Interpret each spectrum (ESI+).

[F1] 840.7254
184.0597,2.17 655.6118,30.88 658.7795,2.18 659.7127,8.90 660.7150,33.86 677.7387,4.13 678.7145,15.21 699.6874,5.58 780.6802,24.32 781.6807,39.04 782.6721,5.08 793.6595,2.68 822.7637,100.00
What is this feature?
Composition C50H98NO8+; not identified further. This scan alone may not settle the call. Retention time: 3634 s.

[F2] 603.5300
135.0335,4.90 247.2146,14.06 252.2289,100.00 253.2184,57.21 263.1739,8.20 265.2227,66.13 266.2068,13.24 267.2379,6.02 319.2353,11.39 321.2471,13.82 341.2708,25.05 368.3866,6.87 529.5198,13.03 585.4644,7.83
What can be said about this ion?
Composition C39H71O4+; not identified further. This scan alone may not settle the call. Retention time: 3637 s.

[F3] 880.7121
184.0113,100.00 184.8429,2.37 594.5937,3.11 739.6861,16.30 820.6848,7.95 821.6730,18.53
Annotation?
Ion formula probably C52H99NO7P+. This scan alone may not settle the call. Retention time: 3638 s.

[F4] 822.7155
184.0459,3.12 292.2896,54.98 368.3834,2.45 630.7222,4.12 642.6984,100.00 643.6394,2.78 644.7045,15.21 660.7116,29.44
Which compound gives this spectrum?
Composition C50H96NO7+; not identified further. This scan alone may not settle the call. Retention time: 3646 s.

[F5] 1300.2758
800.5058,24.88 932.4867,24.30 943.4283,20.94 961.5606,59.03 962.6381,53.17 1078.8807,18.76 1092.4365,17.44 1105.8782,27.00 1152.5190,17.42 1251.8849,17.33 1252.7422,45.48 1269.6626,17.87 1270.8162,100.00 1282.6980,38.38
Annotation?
Ion formula probably C84H167N2O6+. Another ion of the same compound would help confirm this. Much of the strong signal is not assigned to this ion. Retention time: 3648 s.

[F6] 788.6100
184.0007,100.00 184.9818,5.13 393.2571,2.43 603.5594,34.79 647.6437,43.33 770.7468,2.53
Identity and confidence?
Ion formula probably C44H87NO8P+. This scan alone may not settle the call. Retention time: 3652 s.
Peaks: 184.0007 C3H7NO6P+

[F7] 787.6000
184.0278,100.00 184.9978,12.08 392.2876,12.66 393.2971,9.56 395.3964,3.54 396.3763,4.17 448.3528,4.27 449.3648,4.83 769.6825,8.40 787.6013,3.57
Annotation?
Ion formula probably C44H85NO8P+. The selected precursor is its M+1 isotope peak. Retention time: 3657 s.

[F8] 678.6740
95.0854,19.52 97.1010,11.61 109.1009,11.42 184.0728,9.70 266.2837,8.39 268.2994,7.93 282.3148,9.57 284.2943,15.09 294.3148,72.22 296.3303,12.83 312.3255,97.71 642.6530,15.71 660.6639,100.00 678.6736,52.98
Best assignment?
Tentatively the lipid Cer 44:1;O2 (C44H87NO3, [M+H]+). Retention time: 3660 s.
Peaks: 95.0854 C7H11+; 97.1010 C7H13+; 109.1009 C8H13+; 266.2837 C18H36N+; 268.2994 C18H38N+; 282.3148 C19H40N+; 284.2943 C18H38NO+; 294.3148 C20H40N+; 296.3303 C20H42N+; 312.3255 C20H42NO+; 642.6530 C44H84NO+; 660.6639 C44H86NO2+; 678.6736 precursor

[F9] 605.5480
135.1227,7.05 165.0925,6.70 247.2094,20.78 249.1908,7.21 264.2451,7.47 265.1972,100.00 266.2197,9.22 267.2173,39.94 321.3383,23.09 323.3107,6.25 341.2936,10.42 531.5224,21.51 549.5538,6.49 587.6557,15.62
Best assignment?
Ion formula probably C39H73O4+. This scan alone may not settle the call. Retention time: 3666 s.

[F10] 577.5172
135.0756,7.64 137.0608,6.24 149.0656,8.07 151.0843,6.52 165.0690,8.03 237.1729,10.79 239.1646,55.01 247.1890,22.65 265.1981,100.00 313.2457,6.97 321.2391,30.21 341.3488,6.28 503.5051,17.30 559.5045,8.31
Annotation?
Composition C37H69O4+; not identified further. This scan alone may not settle the call. Retention time: 3667 s.

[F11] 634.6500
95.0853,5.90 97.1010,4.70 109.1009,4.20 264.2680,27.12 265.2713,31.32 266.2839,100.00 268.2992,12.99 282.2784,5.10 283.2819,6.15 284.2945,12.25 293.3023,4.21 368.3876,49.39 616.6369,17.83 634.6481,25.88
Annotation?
Composition C42H84NO2+; not identified further. Retention time: 3675 s.
Structure candidates for C42H83NO2 [M+H]+, most likely first: N-[(E,2S,3R)-3-hydroxyoctadec-4-en-2-yl]tetracosanamide, CCCCCCCCCCCCCC=CC(O)C(C)NC(=O)CCCCCCCCCCCCCCCCCCCCCCC: 30%; something else: 70%
Peaks: 95.0853 C7H11+; 97.1010 C7H13+; 109.1009 C8H13+; 264.2680 C18H34N+; 266.2839 C18H36N+; 268.2992 C18H38N+; 282.2784 C18H36NO+; 284.2945 C18H38NO+; 368.3876 C24H50NO+; 616.6369 C42H82NO+; 634.6481 precursor

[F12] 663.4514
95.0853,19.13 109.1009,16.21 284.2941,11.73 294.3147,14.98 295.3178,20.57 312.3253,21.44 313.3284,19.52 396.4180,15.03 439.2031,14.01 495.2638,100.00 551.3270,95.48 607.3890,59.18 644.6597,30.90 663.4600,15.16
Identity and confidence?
[M+H]+ of C42H63O4P; probably Tris(2,4-di-tert-butylphenyl)phosphate, CC(C)(C)c1ccc(OP(=O)(Oc2ccc(C(C)(C)C)cc2C(C)(C)C)Oc2ccc(C(C)(C)C)cc2C(C)(C)C)c(C(C)(C)C)c1 or a near isomer. Retention time: 3676 s.
Structure candidates for C42H63O4P [M+H]+, most likely first: Tris(2,4-di-tert-butylphenyl)phosphate, CC(C)(C)c1ccc(OP(=O)(Oc2ccc(C(C)(C)C)cc2C(C)(C)C)Oc2ccc(C(C)(C)C)cc2C(C)(C)C)c(C(C)(C)C)c1: 43%; tris(2,5-ditert-butylphenyl) phosphate, CC(C)(C)c1ccc(C(C)(C)C)c(OP(=O)(Oc2cc(C(C)(C)C)ccc2C(C)(C)C)Oc2cc(C(C)(C)C)ccc2C(C)(C)C)c1: 5%; tris(2,6-ditert-butylphenyl) phosphate, CC(C)(C)c1cccc(C(C)(C)C)c1OP(=O)(Oc1c(C(C)(C)C)cccc1C(C)(C)C)Oc1c(C(C)(C)C)cccc1C(C)(C)C: 4%; something else: 48%
Peaks: 95.0853 C7H11+; 109.1009 C8H13+; 439.2031 C26H32O4P+; 495.2638 C30H40O4P+; 551.3270 C34H48O4P+; 607.3890 C38H56O4P+; 663.4600 precursor

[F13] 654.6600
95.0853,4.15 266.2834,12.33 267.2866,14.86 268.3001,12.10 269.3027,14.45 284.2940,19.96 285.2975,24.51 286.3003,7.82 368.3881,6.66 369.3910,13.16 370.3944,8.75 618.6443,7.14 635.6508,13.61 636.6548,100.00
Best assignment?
Ion formula probably C42H86NO3+. The selected precursor is its M+2 isotope peak. Retention time: 3693 s.

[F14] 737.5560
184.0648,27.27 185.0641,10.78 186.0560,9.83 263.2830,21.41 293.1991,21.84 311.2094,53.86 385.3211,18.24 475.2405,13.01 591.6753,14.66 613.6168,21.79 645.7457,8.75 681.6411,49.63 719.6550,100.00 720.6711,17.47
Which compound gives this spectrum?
Ion formula probably C42H78N2O6P+. This scan alone may not settle the call. Much of the strong signal is not assigned to this ion. Retention time: 3695 s.

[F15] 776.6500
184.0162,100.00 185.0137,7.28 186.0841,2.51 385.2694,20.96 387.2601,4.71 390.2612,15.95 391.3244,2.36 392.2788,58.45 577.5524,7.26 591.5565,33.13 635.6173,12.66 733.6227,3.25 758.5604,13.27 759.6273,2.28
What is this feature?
Tentatively the lipid PC O-36:0 (C44H90NO7P, [M+H]+). This scan alone may not settle the call. Retention time: 3700 s.
Peaks: 184.0162 C7H7NO3P+; 385.2694 C18H42O6P+; 392.2788 C23H38NO4+; 577.5524 C38H73O3+

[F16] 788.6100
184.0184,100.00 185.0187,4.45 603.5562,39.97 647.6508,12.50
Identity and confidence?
Composition C44H87NO8P+; not identified further. This scan alone may not settle the call. Much of the strong signal is not assigned to this ion. Retention time: 3718 s.

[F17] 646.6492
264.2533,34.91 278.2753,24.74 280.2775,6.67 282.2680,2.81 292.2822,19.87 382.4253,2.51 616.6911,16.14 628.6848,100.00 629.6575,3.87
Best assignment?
Ion formula probably C43H84NO2+. This scan alone may not settle the call. Much of the strong signal is not assigned to this ion. Retention time: 3720 s.

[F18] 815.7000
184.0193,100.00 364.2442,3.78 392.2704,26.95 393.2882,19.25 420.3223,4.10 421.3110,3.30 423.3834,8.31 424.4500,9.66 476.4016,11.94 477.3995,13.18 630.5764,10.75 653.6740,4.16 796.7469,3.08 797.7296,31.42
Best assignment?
Ion formula probably C47H96N2O6P+. This scan alone may not settle the call. Retention time: 3725 s.

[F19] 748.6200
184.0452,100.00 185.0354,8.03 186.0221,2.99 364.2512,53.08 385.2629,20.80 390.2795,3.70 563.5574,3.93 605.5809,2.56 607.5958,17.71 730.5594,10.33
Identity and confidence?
Ranked ion formulas (unconfirmed): C42H87NO7P+ 0.55. Top candidate: [M+H]+ of C42H86NO7P. Retention time: 3727 s.

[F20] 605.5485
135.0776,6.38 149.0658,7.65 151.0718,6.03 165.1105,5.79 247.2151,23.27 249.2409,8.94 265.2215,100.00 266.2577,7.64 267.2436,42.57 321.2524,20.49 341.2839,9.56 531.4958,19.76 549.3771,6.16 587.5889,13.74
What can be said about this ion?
Composition C39H73O4+; not identified further. This scan alone may not settle the call. Retention time: 3731 s.

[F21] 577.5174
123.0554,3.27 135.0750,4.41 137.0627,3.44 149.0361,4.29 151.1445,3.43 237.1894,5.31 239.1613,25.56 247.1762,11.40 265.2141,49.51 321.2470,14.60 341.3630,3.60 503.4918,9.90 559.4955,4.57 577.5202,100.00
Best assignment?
Composition C37H69O4+; not identified further. This scan alone may not settle the call. Retention time: 3732 s.

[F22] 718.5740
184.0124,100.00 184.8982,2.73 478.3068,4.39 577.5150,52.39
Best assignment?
Ion formula probably C40H81NO7P+. This scan alone may not settle the call. Retention time: 3733 s.
Peaks: 577.5150 C37H69O4+

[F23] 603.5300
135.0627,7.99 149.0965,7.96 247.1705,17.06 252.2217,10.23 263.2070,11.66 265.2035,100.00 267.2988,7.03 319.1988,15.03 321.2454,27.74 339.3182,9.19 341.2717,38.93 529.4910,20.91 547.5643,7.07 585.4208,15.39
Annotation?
Composition C39H71O4+; not identified further. This scan alone may not settle the call. Retention time: 3734 s.

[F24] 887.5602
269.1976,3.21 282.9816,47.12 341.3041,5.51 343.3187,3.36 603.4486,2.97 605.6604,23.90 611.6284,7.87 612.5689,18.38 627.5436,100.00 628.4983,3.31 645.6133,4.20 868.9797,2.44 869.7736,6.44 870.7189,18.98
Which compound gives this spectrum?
C45H85NaO13P+; most likely C45H85O13P as [M+Na]+. No structure assigned. This scan alone may not settle the call. Retention time: 3742 s.
Peaks: 282.9816 C5H9NaO10P+; 341.3041 C21H41O3+

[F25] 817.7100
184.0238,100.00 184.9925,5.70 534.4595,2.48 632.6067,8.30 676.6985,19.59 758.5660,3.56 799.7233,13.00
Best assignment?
Ion formula probably C47H98N2O6P+. This scan alone may not settle the call. Retention time: 3748 s.

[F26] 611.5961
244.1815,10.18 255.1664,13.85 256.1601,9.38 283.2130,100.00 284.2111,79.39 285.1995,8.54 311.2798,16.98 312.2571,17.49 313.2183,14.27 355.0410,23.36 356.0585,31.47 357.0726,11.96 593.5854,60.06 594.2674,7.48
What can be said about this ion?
Ion formula probably C39H79O4+. This scan alone may not settle the call. Retention time: 3752 s.

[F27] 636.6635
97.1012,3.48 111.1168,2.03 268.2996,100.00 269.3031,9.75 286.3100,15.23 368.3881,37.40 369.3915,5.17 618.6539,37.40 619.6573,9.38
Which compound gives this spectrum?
[M+H]+ of C42H85NO2; a weak lead is N-[(2S,3R)-3-hydroxyoctadecan-2-yl]tetracosanamide, CCCCCCCCCCCCCCCCCCCCCCCC(=O)NC(C)C(O)CCCCCCCCCCCCCCC or something close to it. Retention time: 3753 s.
Structure candidates for C42H85NO2 [M+H]+, most likely first: N-[(2S,3R)-3-hydroxyoctadecan-2-yl]tetracosanamide, CCCCCCCCCCCCCCCCCCCCCCCC(=O)NC(C)C(O)CCCCCCCCCCCCCCC: 52%; N-(1-hydroxyoctadecan-2-yl)tetracosanamide, CCCCCCCCCCCCCCCCCCCCCCCC(=O)NC(CO)CCCCCCCCCCCCCCCC: 5%; something else: 43%
Peaks: 268.2996 C18H38N+; 286.3100 C18H40NO+; 368.3881 C24H50NO+; 618.6539 C42H84NO+

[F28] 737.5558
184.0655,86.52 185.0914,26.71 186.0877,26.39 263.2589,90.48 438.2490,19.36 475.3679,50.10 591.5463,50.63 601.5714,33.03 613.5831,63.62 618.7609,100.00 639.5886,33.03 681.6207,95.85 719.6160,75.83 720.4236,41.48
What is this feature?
Ion formula probably C42H78N2O6P+. This scan alone may not settle the call. Retention time: 3767 s.

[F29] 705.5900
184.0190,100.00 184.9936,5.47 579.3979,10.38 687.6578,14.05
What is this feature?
Ion formula probably C39H82N2O6P+. This scan alone may not settle the call. Retention time: 3770 s.

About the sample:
Source: Homo sapiens
Mass spectrometer: LTQ Orbitrap Velos
Preparation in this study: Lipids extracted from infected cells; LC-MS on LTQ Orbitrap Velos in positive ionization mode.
Sample: material: cells; method: lipidomics, positive ionization, LTQ Orbitrap Velos; treatment: icSARS-CoV infection; dose: MOI 5; time: 60 h post-infection; strain: 2B4
Study: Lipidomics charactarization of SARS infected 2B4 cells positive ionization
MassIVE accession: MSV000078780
